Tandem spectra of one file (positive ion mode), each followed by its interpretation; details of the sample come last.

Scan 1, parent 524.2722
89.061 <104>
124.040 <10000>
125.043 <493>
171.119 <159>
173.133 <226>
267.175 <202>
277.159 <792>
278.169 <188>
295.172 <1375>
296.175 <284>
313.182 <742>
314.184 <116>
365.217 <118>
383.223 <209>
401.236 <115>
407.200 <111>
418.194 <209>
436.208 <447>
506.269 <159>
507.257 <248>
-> Tentative formulas, best first: C27H42NO7S+ (93% of fragment height). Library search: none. It comes off at 74 s.

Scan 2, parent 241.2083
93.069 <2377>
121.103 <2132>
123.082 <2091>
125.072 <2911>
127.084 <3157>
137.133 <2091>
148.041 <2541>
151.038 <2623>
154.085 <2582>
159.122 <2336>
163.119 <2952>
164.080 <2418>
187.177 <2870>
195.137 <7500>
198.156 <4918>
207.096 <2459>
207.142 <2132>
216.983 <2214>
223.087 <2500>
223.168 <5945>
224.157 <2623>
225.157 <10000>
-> Neutral losses: 3 H2O to 187.177. No confident formula. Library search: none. It comes off at 53 s.

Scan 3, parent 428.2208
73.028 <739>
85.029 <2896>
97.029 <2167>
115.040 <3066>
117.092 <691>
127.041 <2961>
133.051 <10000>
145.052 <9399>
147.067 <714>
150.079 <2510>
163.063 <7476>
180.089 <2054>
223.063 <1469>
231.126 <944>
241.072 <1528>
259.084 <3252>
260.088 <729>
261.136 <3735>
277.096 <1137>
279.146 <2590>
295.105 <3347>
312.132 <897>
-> Low-mass fragments fit 73.028 C3H5O2+. No confident formula. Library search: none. It comes off at 25 s.

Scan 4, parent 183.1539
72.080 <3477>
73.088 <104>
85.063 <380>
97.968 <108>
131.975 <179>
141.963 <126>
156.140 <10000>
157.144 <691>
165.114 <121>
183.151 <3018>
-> No confident formula. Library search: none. It comes off at 105 s.

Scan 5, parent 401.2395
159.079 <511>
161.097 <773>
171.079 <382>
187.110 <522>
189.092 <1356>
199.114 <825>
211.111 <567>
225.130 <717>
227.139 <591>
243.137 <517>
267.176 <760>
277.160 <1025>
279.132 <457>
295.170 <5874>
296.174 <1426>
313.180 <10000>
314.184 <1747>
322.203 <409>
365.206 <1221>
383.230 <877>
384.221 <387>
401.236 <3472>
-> Reads as calcium adduct ion (CaC18H39N3O2S+). Estimated probability 0.55. It comes off at 69 s.

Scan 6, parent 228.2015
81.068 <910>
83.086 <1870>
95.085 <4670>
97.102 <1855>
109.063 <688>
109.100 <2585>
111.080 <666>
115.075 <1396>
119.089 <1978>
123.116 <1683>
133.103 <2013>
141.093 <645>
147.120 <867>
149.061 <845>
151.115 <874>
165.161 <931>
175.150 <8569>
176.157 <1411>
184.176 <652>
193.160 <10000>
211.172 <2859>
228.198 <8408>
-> No confident formula. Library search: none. It comes off at 53 s.

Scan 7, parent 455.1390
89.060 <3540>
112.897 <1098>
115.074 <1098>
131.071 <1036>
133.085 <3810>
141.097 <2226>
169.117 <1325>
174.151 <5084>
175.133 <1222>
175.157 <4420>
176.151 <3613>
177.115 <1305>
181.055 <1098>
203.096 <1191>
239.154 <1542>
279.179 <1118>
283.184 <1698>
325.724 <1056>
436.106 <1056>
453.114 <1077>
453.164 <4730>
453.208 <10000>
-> Low-mass fragments fit 89.060 C4H9O2+. Commonly read as 89.060 (polyethylene glycol unit), though other structures fit. No confident formula. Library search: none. It comes off at 32 s.

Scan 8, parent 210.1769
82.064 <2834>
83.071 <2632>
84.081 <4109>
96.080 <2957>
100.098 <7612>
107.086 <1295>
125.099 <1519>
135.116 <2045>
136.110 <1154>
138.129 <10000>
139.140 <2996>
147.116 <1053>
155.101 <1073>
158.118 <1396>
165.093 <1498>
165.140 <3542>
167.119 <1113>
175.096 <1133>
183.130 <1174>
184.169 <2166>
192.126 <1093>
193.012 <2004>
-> No confident formula. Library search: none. It comes off at 62 s.

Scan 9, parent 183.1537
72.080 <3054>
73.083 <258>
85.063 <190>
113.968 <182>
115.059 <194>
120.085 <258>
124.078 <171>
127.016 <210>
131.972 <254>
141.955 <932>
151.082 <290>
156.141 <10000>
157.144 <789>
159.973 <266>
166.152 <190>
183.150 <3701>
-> Neutral losses: HCN to 156.141. No confident formula. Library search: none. It comes off at 182 s.

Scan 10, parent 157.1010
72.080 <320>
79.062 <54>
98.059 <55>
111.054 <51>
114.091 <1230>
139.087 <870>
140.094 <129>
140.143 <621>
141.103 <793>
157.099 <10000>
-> No confident formula. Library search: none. It comes off at 31 s.

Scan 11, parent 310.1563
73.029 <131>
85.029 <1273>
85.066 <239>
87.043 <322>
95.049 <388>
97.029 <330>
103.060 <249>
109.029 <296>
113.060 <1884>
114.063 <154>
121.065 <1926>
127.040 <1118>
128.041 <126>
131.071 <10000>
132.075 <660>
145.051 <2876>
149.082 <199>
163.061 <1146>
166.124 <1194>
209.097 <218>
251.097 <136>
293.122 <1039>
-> Tentative formulas, best first: C18H20N3O2+ (82% of fragment height). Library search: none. It comes off at 29 s.

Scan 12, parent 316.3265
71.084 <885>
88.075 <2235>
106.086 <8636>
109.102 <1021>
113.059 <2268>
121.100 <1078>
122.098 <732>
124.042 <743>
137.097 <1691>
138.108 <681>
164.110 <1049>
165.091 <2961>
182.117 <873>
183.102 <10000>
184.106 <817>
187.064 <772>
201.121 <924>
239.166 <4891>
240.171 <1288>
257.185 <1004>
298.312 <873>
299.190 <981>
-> Low-mass fragments fit 109.102 C8H13+, 106.086 C4H12NO2+, 88.075 C4H10NO+, 71.084 C5H11+. No confident formula. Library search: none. It comes off at 146 s.

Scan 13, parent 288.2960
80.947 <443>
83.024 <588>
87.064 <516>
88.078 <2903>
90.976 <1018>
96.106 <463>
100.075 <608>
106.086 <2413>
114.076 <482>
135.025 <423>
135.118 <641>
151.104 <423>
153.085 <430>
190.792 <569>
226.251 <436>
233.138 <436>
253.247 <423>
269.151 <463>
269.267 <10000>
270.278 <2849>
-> Low-mass fragments fit 83.024 C3H3N2O+. No confident formula. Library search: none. It comes off at 102 s.

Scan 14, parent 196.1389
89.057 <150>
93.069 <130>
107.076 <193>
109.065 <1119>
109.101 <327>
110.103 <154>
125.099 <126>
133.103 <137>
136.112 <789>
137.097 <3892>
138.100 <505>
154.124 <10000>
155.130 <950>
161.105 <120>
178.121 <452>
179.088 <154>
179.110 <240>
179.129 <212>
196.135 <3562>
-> No confident formula. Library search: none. It comes off at 32 s.

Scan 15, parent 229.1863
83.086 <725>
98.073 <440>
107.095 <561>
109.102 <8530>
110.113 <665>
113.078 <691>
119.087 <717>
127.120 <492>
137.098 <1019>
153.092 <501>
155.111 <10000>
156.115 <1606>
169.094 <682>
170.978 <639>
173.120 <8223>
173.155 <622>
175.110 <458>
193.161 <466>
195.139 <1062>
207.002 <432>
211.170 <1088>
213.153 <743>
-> No confident formula. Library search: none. It comes off at 159 s.

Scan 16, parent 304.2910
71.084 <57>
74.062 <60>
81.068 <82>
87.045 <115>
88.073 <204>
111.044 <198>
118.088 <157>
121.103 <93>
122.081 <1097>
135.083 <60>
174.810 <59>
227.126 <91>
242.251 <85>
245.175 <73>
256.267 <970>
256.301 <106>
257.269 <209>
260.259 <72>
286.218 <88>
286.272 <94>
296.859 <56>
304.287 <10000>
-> Low-mass fragments fit 87.045 C4H7O2+, 74.062 C3H8NO+, 71.084 C5H11+. No confident formula. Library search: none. It comes off at 86 s.

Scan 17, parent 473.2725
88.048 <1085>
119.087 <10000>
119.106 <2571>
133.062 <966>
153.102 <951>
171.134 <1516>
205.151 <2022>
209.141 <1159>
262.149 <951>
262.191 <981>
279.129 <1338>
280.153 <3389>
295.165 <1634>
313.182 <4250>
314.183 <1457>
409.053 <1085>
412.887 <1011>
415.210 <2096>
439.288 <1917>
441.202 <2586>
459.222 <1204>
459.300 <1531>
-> Neutral losses: H2S to 439.288. Low-mass fragments fit 119.106 C6H15O2+. No confident formula. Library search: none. It comes off at 79 s.

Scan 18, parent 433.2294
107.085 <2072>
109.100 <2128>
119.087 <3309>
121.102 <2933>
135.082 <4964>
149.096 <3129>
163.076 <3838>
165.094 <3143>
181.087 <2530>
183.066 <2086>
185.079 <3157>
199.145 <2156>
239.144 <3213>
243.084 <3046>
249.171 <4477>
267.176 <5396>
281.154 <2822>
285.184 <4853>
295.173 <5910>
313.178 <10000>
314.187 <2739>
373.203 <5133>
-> Low-mass fragments fit 121.102 C9H13+. No confident formula. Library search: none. It comes off at 171 s.

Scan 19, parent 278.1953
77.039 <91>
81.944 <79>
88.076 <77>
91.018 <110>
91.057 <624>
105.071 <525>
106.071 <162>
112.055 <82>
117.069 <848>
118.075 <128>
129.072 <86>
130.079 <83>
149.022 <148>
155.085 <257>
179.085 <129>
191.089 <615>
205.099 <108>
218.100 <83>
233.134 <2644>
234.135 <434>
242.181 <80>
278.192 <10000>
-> Tentative formulas, best first: C17H28NS+ (56% of fragment height). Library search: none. It comes off at 114 s.

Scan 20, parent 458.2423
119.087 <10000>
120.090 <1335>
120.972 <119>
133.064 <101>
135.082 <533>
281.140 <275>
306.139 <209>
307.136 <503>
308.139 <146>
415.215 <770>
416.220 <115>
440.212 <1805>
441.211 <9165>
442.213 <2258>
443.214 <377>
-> Tentative formulas, best first: C28H32N3O3+ (94% of fragment height). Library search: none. It comes off at 93 s.

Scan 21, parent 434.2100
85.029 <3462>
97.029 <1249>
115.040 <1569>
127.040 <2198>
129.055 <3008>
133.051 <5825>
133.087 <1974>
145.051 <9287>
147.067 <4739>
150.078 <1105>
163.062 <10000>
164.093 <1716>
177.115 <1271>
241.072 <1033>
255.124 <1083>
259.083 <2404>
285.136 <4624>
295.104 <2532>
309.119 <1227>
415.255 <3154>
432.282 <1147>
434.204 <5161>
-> Low-mass fragments fit 85.029 C4H5O2+. No confident formula. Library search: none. It comes off at 24 s.

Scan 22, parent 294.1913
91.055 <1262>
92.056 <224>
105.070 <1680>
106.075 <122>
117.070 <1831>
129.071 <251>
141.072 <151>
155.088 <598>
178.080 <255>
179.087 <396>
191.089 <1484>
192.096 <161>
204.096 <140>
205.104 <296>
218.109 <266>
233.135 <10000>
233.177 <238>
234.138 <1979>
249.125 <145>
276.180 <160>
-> Tentative formulas, best first: C17H28NOS+ (81% of fragment height). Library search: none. It comes off at 41 s.

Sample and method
Organism or sample type: Euphorbia amygdaloides
Acquired on: Maxis II q-TOF
Preparation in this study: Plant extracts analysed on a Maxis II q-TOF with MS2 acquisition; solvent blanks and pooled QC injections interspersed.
Material: stem
Project: Various plant parts
